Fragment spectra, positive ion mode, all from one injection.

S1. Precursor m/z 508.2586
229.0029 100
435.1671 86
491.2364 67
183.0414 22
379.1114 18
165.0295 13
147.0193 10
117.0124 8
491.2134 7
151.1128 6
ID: Ion formula probably C23H44NO7P2+. Retention time: 1.8 min.

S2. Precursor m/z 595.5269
577.5167 100 C37H69O4+ loss of H2O
313.2732 49 C19H37O3+
595.5281 39 C37H71O5+ (precursor)
339.2900 38 C21H39O3+
ID: Likely formula C37H70O5 ([M+H]+, ion C37H71O5+). Class: Glycerolipids. This scan alone may not settle the call. Retention time: 7.9 min.

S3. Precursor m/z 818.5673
818.5688 100 C47H81NO8P+ (precursor)
184.0739 44 C5H15NO4P+
808.5774 23
807.5638 11
185.0790 10
550.3295 10 C30H49NO6P+
478.3295 5 C24H49NO6P+
646.4851 3
806.5725 3
769.4742 3
ID: Ion formula probably C47H81NO8P+. Retention time: 6.0 min.

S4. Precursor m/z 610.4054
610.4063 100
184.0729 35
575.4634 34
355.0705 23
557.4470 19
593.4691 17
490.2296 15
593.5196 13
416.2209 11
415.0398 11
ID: Ion formula probably C30H61NO9P+. This scan alone may not settle the call. Retention time: 2.4 min.

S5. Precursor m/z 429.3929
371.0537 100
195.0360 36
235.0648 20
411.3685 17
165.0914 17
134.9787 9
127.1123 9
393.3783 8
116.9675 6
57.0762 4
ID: Ion formula probably C26H53O4+. This scan alone may not settle the call. Retention time: 4.6 min.

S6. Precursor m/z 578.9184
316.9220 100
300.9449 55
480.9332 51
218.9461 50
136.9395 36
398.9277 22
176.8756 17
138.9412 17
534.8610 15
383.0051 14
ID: Reads as inorganic or metal-containing ion. Retention time: 0.5 min.

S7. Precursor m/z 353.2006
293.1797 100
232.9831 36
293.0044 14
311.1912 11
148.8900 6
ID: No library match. No confident formula. Precursor loses C2H2O to 311.1912, C2H4O2 to 293.1797. Retention time: 1.7 min.

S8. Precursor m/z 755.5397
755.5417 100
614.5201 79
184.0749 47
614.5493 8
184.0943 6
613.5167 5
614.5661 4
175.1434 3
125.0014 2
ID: Ion formula probably C42H77NO8P+. What was isolated is the M+1 isotope of that ion. Retention time: 6.6 min.

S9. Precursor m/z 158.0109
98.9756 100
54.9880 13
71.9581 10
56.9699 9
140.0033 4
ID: Reads as inorganic or metal-containing ion. Retention time: 3.1 min.

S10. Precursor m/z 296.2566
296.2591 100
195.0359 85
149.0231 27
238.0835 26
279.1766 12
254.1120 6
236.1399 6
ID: Ion formula probably C18H34NO2+. This scan alone may not settle the call. Retention time: 1.5 min.

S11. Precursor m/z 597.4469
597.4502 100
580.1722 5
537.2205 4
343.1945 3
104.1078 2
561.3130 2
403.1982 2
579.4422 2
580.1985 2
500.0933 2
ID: Ion formula probably C36H62NaO5+. Another ion of the same compound would help confirm this. Retention time: 1.9 min.

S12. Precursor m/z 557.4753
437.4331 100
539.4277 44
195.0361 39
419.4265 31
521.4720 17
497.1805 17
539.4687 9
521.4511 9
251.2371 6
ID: Ion formula probably C33H65O6+. Another ion of the same compound would help confirm this. Retention time: 4.3 min.

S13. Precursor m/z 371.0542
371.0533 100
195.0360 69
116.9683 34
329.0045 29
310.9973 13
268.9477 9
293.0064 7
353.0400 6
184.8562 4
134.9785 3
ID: Reads as metal adduct ion. Retention time: 3.9 min.

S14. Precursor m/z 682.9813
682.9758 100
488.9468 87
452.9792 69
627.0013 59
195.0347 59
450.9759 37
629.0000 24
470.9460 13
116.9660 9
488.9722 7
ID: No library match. Formula candidates: C27H17KO17P+ (91% of fragment height). Retention time: 4.0 min.

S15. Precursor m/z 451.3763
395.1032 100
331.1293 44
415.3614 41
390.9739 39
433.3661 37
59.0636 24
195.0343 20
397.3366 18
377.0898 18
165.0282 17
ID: Ion formula probably C28H51O4+. Some main peaks are unassigned, so the spectrum may be mixed. Retention time: 1.2 min.

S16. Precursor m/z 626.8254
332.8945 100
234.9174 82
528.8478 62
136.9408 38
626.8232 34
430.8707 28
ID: Reads as inorganic or metal-containing ion. Retention time: 0.4 min.

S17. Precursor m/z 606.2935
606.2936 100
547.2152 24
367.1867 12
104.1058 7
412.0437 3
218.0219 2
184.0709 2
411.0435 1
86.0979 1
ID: Ion formula probably C30H50KNO7P+. Another ion of the same compound would help confirm this. Retention time: 1.3 min.

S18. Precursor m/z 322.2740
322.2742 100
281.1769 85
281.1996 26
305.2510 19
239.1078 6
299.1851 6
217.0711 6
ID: The ion is C20H36NO2+. This scan alone may not settle the call. Retention time: 1.8 min.

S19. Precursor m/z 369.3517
369.3504 100 C27H45+ (precursor)
161.1321 15 C12H17+
147.1167 10 C11H15+
175.1473 8
135.1163 7 C10H15+
243.2109 5 C18H27+
195.0347 5
219.2185 4
215.1802 4 C16H23+
119.0852 4 C9H11+
ID: [M+H-H2O]+ of C27H46O; a weak lead is Cholesterol, CC(C)CCCC(C)C1CCC2C3CC=C4CC(O)CCC4(C)C3CCC12C or something close to it. Class: Steroids and steroid derivatives. Retention time: 8.8 min.
Ranked candidates for C27H46O [M+H-H2O]+: Cholesterol, CC(C)CCCC(C)C1CCC2C3CC=C4CC(O)CCC4(C)C3CCC12C 0.29 | not listed 0.71

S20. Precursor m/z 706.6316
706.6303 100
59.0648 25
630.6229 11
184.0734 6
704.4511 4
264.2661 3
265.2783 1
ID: The ion is C42H85NNaO5+. Another ion of the same compound would help confirm this. Retention time: 8.4 min.

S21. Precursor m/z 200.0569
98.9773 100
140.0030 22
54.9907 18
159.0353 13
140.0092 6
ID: Probably not a sample metabolite as such: calcium adduct ion, CaC5H15NO3Na+. Retention time: 2.2 min.

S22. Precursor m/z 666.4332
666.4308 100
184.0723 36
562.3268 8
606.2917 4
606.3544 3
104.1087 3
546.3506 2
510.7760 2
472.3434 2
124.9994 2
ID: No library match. Formula candidates: C33H65NO10P+ (67% of fragment height). Retention time: 2.4 min.

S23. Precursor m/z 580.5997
580.6013 100 C38H78NO2+ (precursor)
268.2992 34 C18H38N+
562.5905 25 C38H76NO+ loss of H2O
578.6842 18
312.3322 17
286.3007 4
254.2545 4
562.5610 2
57.0735 2
ID: Likely formula C38H77NO2 ([M+H]+, ion C38H78NO2+). This scan alone may not settle the call. Retention time: 8.5 min.
Ranked candidates for C38H77NO2 [M+H]+: N-[(2S,3R)-3-hydroxyoctadecan-2-yl]icosanamide, CCCCCCCCCCCCCCCCCCCC(=O)NC(C)C(O)CCCCCCCCCCCCCCC 0.23 | N-(1-hydroxyoctadecan-2-yl)icosanamide, CCCCCCCCCCCCCCCCCCCC(=O)NC(CO)CCCCCCCCCCCCCCCC 0.08 | not listed 0.69

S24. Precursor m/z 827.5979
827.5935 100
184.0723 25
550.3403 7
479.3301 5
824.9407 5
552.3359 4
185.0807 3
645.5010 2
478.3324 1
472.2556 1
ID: Ion formula probably C46H85NO9P+. What was isolated is the M+1 isotope of that ion. Retention time: 6.0 min.

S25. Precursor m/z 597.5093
219.1741 100 C15H23O+
580.3744 6
ID: Ion formula probably C36H69O6+. This scan alone may not settle the call. Retention time: 3.2 min.

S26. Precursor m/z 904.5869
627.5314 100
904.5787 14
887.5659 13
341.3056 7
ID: Ion formula probably C47H87NO13P+. Another ion of the same compound would help confirm this. Retention time: 6.0 min.

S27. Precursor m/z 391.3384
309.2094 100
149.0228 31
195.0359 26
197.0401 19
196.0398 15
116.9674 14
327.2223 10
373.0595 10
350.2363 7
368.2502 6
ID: Ion formula probably C22H47O5+. Another ion of the same compound would help confirm this. Some main peaks are unassigned, so the spectrum may be mixed. Retention time: 2.8 min.

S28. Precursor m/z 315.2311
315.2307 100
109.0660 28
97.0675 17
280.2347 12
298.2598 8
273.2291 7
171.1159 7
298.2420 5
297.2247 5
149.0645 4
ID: Likely formula C21H30O2 ([M+H]+, ion C21H31O2+). Retention time: 0.8 min.

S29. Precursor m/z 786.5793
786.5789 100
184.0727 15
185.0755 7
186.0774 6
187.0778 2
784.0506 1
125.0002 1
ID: Ion formula probably C45H82NNaO6P+. Another ion of the same compound would help confirm this. Retention time: 6.2 min.

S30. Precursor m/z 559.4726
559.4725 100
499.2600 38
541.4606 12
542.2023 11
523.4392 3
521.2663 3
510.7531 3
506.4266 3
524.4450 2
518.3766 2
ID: Ion formula probably C36H63O4+. This scan alone may not settle the call. Retention time: 2.5 min.

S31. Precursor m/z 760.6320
184.0740 100 C5H15NO4P+
760.6224 99
698.5255 8
702.5073 6
689.5604 6 C38H78N2O6P+ loss of C4H9N
125.0012 6
86.0986 6
ID: The ion is C42H87N3O6P+. This scan alone may not settle the call. Retention time: 5.1 min.

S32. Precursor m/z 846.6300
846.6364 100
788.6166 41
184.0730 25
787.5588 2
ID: Ion formula probably C50H89NO7P+. This scan alone may not settle the call. Retention time: 7.2 min.

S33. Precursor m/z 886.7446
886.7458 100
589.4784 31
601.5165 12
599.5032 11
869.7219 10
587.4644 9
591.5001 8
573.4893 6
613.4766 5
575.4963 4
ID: The ion is C55H100NO7+. Retention time: 9.1 min.

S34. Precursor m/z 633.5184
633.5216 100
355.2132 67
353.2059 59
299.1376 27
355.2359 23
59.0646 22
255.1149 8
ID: Ion formula probably C38H69N2O5+. Another ion of the same compound would help confirm this. Retention time: 2.8 min.

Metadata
Study organism: Homo sapiens/Rattus norvegicus
Method: QTOF positive mode
Study: Metabolomics Workbench ST000661 - GNPS - CHOICE clinical weight loss study
